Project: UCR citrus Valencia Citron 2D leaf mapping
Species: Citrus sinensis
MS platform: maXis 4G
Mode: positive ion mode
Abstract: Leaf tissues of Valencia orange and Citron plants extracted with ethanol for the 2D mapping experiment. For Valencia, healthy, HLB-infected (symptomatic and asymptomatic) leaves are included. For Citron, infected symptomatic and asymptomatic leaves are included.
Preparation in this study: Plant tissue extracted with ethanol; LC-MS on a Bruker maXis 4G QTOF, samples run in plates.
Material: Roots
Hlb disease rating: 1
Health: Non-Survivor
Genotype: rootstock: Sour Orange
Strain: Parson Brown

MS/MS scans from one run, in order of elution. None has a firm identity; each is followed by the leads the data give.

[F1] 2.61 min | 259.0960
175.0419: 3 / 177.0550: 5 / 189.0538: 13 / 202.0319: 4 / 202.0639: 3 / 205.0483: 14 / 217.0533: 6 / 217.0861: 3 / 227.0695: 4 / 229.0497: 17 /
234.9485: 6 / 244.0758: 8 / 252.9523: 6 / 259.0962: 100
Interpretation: C15H15O4+; most likely C15H14O4 as [M+H]+. No structure assigned.
Peak formulas, by exact mass: 177.0550 = C10H9O3+ (C5H6O lost) | 189.0538 = C11H9O3+ (C4H6O lost) | 205.0483 = C11H9O4+ (C4H6 lost) | 217.0861 = C13H13O3+ (C2H2O lost) | 227.0695 = C14H11O3+ (CH4O lost) | 229.0497 = C13H9O4+ (C2H6 lost) | 259.0962 = precursor

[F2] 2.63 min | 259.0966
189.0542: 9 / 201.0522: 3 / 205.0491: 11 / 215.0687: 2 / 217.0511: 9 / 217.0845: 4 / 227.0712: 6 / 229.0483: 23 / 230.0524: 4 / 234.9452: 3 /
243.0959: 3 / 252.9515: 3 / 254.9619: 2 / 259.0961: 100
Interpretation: C15H15O4+; most likely C15H14O4 as [M+H]+. No structure assigned.
Peak formulas, by exact mass: 189.0542 = C11H9O3+ (C4H6O lost) | 205.0491 = C11H9O4+ (C4H6 lost) | 215.0687 = C13H11O3+ (C2H4O lost) | 217.0511 = C12H9O4+ (C3H6 lost) | 217.0845 = C13H13O3+ (C2H2O lost) | 227.0712 = C14H11O3+ (CH4O lost) | 229.0483 = C13H9O4+ (C2H6 lost) | 259.0961 = precursor

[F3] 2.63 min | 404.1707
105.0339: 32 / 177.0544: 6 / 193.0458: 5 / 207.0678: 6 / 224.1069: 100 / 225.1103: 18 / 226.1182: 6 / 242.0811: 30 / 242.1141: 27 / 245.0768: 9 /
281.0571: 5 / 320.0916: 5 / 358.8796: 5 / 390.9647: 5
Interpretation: C21H26NO7+; most likely C21H25NO7 as [M+H]+. No structure assigned.
Peak formulas, by exact mass: 105.0339 = C7H5O+ | 177.0544 = C10H9O3+ | 224.1069 = C15H14NO+ | 242.0811 = C14H12NO3+ | 320.0916 = C19H14NO4+ (C2H12O3 lost)

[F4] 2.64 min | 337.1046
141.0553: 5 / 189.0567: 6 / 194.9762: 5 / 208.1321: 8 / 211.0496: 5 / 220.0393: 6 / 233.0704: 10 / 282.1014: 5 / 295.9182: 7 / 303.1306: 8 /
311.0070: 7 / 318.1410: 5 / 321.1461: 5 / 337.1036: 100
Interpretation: Best ion formula, uncertain: C18H18NaO5+. This scan alone may not settle the call.

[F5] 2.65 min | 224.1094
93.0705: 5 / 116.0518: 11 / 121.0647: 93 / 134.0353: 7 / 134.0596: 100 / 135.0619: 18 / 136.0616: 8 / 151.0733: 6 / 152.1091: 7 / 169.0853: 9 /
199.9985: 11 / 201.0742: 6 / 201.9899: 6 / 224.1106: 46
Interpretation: C12H18NOS+; most likely C12H17NOS as [M+H]+. No structure assigned. This scan alone may not settle the call.
Peak formulas, by exact mass: 93.0705 = C7H9+ | 116.0518 = C5H10NS+ | 121.0647 = C8H9O+ | 134.0596 = C8H8NO+ (C4H10S lost) | 224.1106 = precursor

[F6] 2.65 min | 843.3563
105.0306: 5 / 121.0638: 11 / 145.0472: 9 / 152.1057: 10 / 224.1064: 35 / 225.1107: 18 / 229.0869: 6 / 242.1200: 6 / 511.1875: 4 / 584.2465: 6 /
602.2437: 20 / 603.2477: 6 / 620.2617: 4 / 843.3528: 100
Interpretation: Best ion formula, uncertain: C42H55N2O16+. Another ion of the same compound would help confirm this.
Peak formulas, by exact mass: 105.0306 = C2H5N2O3+ | 121.0638 = C8H9O+ | 152.1057 = C9H14NO+ | 224.1064 = C15H14NO+ | 225.1107 = C12H17O4+ | 229.0869 = C14H13O3+ | 584.2465 = C31H38NO10+ | 602.2437 = C27H40NO14+ | 843.3528 = precursor

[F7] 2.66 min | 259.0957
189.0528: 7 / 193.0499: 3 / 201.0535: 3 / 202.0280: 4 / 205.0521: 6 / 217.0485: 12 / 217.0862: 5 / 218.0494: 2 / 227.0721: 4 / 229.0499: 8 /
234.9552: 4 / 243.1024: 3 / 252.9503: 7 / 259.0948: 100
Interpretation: C15H15O4+; most likely C15H14O4 as [M+H]+. No structure assigned.

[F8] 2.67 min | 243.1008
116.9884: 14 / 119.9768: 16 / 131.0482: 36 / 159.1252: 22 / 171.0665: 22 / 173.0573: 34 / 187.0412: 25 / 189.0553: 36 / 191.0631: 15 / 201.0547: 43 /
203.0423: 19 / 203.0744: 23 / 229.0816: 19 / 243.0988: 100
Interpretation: Best ion formula, uncertain: C15H15O3+. Much of the strong signal is not assigned to this ion.
